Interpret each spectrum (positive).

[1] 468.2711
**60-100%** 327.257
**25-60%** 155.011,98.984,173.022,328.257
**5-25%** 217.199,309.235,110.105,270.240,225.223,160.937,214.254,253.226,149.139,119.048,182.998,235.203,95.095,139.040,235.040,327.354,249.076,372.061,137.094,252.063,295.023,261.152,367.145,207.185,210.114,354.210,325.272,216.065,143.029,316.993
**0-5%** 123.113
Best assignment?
Main product ions: 270.240 C16H32NO2+, 225.223 C15H29O+, 214.254 C14H32N+, 155.011 C3H8O5P+, 119.048 C8H7O+, 98.984 H4O4P+. The ion is C21H43NO8P+. Elutes at 5.2 min.

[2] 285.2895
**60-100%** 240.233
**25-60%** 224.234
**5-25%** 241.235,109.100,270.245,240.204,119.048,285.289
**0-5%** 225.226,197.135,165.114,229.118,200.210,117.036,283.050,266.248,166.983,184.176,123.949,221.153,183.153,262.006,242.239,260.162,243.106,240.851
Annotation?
Main product ions: 240.233 C15H30NO+, 109.100 C8H13+. Ion C17H37N2O+, likely [M+H]+ of C17H36N2O; structure open. Elutes at 5.0 min.
Candidates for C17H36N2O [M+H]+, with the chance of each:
N-[2-(dimethylamino)ethyl]tridecanamide, CCCCCCCCCCCCC(=O)NCCN(C)C 0.20
N-[3-(Dimethylamino)propyl]dodecanamide, CCCCCCCCCCCC(=O)NCCCN(C)C 0.09
other 0.71

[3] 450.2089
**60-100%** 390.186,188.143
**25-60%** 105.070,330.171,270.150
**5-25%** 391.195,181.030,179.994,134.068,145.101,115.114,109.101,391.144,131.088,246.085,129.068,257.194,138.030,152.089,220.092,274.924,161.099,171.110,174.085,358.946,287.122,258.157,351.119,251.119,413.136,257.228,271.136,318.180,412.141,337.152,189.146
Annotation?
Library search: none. No confident formula. Mass differences fit C2H4O2 to 390.186. Fragments with one fitting formula: 145.101 C11H13+, 105.070 C8H9+. Elutes at 5.0 min.

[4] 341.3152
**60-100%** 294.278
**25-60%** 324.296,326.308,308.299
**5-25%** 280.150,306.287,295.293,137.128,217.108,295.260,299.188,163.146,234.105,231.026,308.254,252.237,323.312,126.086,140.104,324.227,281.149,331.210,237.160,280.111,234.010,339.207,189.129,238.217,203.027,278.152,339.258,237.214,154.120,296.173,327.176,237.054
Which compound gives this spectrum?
Main product ions: 295.260 C19H35O2+, 294.278 C19H36NO+, 238.217 C15H28NO+. Best ion formula, uncertain: C20H41N2O2+. Much of the strong signal is not assigned to this ion. Elutes at 5.5 min.

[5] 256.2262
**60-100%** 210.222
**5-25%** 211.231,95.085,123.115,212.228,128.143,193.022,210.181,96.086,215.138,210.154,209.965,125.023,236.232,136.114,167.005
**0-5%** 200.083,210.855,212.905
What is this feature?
Assigned ions: 210.222 C14H28N+, 95.085 C7H11+. Ion C15H30NO2+, likely [M+H]+ of C15H29NO2; structure open. Elutes at 4.9 min.

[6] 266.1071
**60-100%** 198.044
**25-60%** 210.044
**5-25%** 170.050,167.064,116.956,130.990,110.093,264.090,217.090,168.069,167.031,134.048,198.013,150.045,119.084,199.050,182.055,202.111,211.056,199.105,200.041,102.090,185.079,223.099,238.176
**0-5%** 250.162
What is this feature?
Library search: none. No confident formula. Mass differences fit C4H8 to 210.044, C5H8 to 198.044. Elutes at 4.4 min.

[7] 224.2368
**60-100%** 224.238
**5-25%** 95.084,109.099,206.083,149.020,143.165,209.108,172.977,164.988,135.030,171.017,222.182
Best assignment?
Best ion formula, uncertain: C15H30N+. May be an in-source fragment. Elutes at 5.1 min.

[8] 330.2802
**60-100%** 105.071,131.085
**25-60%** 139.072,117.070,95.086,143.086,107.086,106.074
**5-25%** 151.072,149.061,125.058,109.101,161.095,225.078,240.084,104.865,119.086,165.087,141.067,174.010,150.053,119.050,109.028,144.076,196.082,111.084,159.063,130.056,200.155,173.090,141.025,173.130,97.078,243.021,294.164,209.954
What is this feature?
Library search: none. No confident formula. Fragments with one fitting formula: 131.085 C10H11+, 117.070 C9H9+, 105.071 C8H9+. Elutes at 4.4 min.

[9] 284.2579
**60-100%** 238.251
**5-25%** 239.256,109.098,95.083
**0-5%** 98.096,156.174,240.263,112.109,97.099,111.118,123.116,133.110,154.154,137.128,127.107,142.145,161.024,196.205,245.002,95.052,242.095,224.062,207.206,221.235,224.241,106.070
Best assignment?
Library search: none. Candidate ion formulas, none certain: C17H34NO2+, score 0.74. The first would be C17H33NO2 as [M+H]+. Under C17H34NO2+: peaks explained: 238.251 C16H32N+, 98.096 C6H12N+. Mass differences fit CH2O2 to 238.251. Elutes at 5.4 min.

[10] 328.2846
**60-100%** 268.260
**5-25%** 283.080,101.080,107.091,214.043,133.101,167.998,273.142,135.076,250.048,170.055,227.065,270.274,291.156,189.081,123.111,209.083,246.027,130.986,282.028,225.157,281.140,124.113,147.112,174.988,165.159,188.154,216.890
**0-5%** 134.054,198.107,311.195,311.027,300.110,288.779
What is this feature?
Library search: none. No confident formula. Fragments with one fitting formula: 124.113 C8H14N+. Elutes at 5.4 min.

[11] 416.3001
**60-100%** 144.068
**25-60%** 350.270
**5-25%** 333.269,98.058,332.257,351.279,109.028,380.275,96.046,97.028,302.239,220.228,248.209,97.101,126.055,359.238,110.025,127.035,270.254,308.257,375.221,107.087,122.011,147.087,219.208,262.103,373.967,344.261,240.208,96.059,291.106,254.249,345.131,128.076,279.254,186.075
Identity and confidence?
Best ion formula, uncertain: C22H42NO6+. Much of the strong signal is not assigned to this ion. Elutes at 5.1 min.

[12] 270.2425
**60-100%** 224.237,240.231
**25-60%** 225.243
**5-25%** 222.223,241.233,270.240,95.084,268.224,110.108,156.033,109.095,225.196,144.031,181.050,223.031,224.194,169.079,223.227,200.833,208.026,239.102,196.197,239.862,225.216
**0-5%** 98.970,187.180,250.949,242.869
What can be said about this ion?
Ion C16H32NO2+, likely [M+H]+ of C16H31NO2; structure open. Elutes at 4.9 min.

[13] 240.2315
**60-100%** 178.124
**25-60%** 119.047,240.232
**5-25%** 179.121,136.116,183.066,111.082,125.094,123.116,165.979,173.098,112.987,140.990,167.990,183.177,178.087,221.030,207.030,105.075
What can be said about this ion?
Best ion formula, uncertain: C15H30NO+. May be an in-source fragment. Much of the strong signal is not assigned to this ion. Elutes at 4.8 min.

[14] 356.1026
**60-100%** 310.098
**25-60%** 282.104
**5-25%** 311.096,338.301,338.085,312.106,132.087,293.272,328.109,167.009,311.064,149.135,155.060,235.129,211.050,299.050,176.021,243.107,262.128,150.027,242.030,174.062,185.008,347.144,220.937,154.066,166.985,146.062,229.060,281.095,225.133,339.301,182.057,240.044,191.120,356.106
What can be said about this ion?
Assigned ions: 328.109 C20H14N3O2+, 310.098 C20H12N3O+. Best ion formula, uncertain: C21H14N3O3+. Elutes at 5.4 min.

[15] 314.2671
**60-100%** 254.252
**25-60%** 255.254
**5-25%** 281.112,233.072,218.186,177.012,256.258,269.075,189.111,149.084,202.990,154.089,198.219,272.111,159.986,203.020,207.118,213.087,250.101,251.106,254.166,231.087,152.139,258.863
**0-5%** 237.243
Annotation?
The ion is C18H36NO3+. This scan alone may not settle the call. Much of the strong signal is not assigned to this ion. Elutes at 5.1 min.

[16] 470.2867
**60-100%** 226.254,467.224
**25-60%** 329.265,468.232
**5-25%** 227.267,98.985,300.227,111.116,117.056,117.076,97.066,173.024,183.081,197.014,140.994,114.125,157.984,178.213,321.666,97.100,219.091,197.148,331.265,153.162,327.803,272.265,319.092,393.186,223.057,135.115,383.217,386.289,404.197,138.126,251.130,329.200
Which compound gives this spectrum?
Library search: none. No confident formula. Fragments with one fitting formula: 111.116 C8H15+, 97.100 C7H13+, 97.066 C6H9O+. Elutes at 5.5 min.

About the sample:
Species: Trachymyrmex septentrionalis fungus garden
Mass spectrometer: maXis
Sample metadata: method: reverse phase C18, ESI positive, maXis Q-TOF; latitude and longitude as deposited: 34.92 N, 79.35 W; extract: dichloromethane-methanol 2:1; material: fungus garden
Dataset: IIN - Fungus-growing T. septentrionalis Gardens Extracts LC-MS/MS
MassIVE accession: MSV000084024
